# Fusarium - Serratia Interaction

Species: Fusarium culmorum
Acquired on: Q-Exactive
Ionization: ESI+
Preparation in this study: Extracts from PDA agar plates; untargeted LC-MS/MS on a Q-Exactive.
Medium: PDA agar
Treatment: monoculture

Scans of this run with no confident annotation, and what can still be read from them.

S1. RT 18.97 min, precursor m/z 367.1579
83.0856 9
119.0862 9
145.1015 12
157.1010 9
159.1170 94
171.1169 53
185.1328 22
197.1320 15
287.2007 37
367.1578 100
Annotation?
Precursor loses SO3 to 287.2007. Candidate ion formulas, none certain: C19H27O5S+ (score 0.64, explains 100%). If C19H27O5S+: main product ions: 287.2007 C19H27O2+, 197.1320 C15H17+, 185.1328 C14H17+, 171.1169 C13H15+, 159.1170 C12H15+, 157.1010 C12H13+, 145.1015 C11H13+, 119.0862 C9H11+, 83.0856 C6H11+.

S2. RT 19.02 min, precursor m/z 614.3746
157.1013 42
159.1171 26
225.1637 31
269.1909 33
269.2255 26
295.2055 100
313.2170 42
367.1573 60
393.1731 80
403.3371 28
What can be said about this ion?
Small ions: 159.1171 C12H15+, 157.1013 C12H13+. Candidate ion formulas, none certain: C41H48N3O2+ (score 0.11, explains 100%).

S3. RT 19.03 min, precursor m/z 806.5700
81.0701 7 C6H9+
86.0967 42 C5H12N+
95.0856 13 C7H11+
146.9818 100 C2H5NaO4P+
563.5026 4
601.5165 14 C37H70NaO4+
623.5028 49
676.6592 4
747.4963 29 C41H73NaO8P+
806.5684 28 precursor
Best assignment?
Likely formula C44H82NO8P ([M+Na]+, ion C44H82NNaO8P+). Class: Glycerophospholipids. (p = 0.81)

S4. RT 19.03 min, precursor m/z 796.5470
95.0860 4
120.9663 19
136.0734 33 C6H11NNaO+
184.0733 10
216.0394 4 C6H12NNaO4P+
234.0504 100 C6H14NNaO5P+
563.5022 8
585.4848 10 C36H66NaO4+
683.4636 8
796.5438 7 precursor
Identity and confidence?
Tentative composition C42H80NNaO9P+. (p = 0.66)

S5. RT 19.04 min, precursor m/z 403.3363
95.0856 17 C7H11+
109.1014 15 C8H13+
195.1170 55 C15H15+
197.1323 8 C15H17+
209.1326 16 C16H17+
221.1323 9 C17H17+
251.1797 43 C19H23+
253.1952 18 C19H25+
277.1948 18 C21H25+
403.3362 100 precursor
Identity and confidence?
Tentative composition C30H43+. (p = 0.54)

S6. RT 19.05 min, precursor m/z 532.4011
159.0806 33 C11H11O+
161.0963 48 C11H13O+
173.0965 33 C12H13O+
267.1749 42 C19H23O+
285.1847 66 C19H25O2+
285.2206 34 C20H29O+
303.1954 79 C19H27O3+
419.3307 20 C30H43O+
437.3416 23 C30H45O2+
455.3519 100 C30H47O3+
Annotation?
Tentative composition C32H54NO5+. (p = 0.78)

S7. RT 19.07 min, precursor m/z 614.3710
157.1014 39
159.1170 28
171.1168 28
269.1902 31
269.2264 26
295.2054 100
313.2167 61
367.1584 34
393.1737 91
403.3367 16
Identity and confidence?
Small ions: 171.1168 C13H15+, 159.1170 C12H15+, 157.1014 C12H13+.

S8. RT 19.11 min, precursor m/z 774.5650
81.0701 14 C6H9+
83.0857 9 C6H11+
85.1013 5 C6H13+
95.0856 18 C7H11+
97.1013 6 C7H13+
109.1013 9 C8H13+
114.0915 28 C6H12NO+
121.1012 6 C9H13+
135.1169 6 C10H15+
563.5038 100 C36H67O4+
Annotation?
Tentatively CCCCCCCCC=CCCCCCCCC(=O)OC(COC(=O)CCCCCCCCCCCC)COP(=O)(O)OCCNC(=O)CCCCC or a related isomer (C42H80NO9P, [M+H]+). (p = 0.53)

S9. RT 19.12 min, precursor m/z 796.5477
81.0701 3
95.0855 4
120.9662 21
136.0733 35 C6H11NNaO+
216.0398 5 C6H12NNaO4P+
234.0504 100 C6H14NNaO5P+
563.5042 9
585.4857 10
683.4638 7
796.5471 6 precursor
Best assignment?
Tentative composition C42H80NNaO9P+. (p = 0.66)

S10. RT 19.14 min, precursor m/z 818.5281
124.9376 15
176.9924 9 C3H7NaO5P+
238.0216 14
256.0325 10
296.0638 7
415.2217 13 C19H37NaO6P+
427.2224 21 C20H37NaO6P+
449.2041 7
562.2880 14
818.5290 100 precursor
Annotation?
A weak lead: PC 36:5;O, C44H78NO9P, [M+Na]+. This ion alone may not settle the call. (p = 0.58)

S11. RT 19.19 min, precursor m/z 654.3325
83.0495 5 C5H7O+
147.1170 15 C11H15+
239.0464 4 C11H12O4P+
330.1020 4
337.0236 45 C11H15O8P2+
393.0875 24 C15H23O8P2+
469.1205 13
525.1808 57 C25H35O8P2+
581.2441 100 C29H43O8P2+
637.3069 77 C33H51O8P2+
Identity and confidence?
[M+NH4]+ of C33H50O8P2; best candidate, uncertain: CC(C)(C)c1ccc(OP2(=O)OCC3(CO2)COP(=O)(Oc2ccc(C(C)(C)C)cc2C(C)(C)C)OC3)c(C(C)(C)C)c1. Class: Organic phosphoric acids and derivatives. (p = 0.66).
Candidates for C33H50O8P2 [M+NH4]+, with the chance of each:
  CC(C)(C)c1ccc(OP2(=O)OCC3(CO2)COP(=O)(Oc2ccc(C(C)(C)C)cc2C(C)(C)C)OC3)c(C(C)(C)C)c1 (66%)
  not listed (34%)

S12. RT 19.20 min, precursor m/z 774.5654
81.0701 15 C6H9+
83.0857 10 C6H11+
85.1014 5 C6H13+
95.0856 19 C7H11+
97.1013 7 C7H13+
109.1013 10 C8H13+
114.0915 30 C6H12NO+
121.1012 5 C9H13+
135.1169 6 C10H15+
563.5039 100 C36H67O4+
Which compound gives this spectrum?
Tentatively CCCCCCCCC=CCCCCCCCC(=O)OC(COC(=O)CCCCCCCCCCCC)COP(=O)(O)OCCNC(=O)CCCCC or a related isomer (C42H80NO9P, [M+H]+). (p = 0.53)

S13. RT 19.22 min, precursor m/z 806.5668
81.0701 11 C6H9+
86.0966 38 C5H12N+
95.0856 10 C7H11+
109.1014 4 C8H13+
121.1012 4 C9H13+
146.9819 100 C2H5NaO4P+
601.5214 12 C39H69O4+
623.5012 48
747.4942 29 C41H73NaO8P+
806.5665 26 precursor
Best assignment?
Likely formula C44H82NO8P ([M+Na]+, ion C44H82NNaO8P+). Class: Glycerophospholipids. (p = 0.83)

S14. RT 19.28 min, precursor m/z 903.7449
79.0546 3 C6H7+
81.0701 12 C6H9+
83.0861 3 C6H11+
95.0856 12 C7H11+
109.1012 12 C8H13+
123.1168 4 C9H15+
133.1016 3 C10H13+
262.7692 3
623.5043 5
903.7418 100 precursor
What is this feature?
Likely formula C57H100O6 ([M+Na]+, ion C57H100NaO6+). Class: Glycerolipids. A better scan would help confirm this. (p = 0.91)

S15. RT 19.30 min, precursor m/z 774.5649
81.0701 12 C6H9+
83.0857 8 C6H11+
85.1013 5 C6H13+
95.0856 16 C7H11+
97.1012 5 C7H13+
109.1013 8 C8H13+
114.0914 26 C6H12NO+
121.1012 5 C9H13+
135.1169 4 C10H15+
563.5038 100 C36H67O4+
What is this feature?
Tentatively CCCCCCCCC=CCCCCCCCC(=O)OC(COC(=O)CCCCCCCCCCCC)COP(=O)(O)OCCNC(=O)CCCCC or a related isomer (C42H80NO9P, [M+H]+). (p = 0.53)
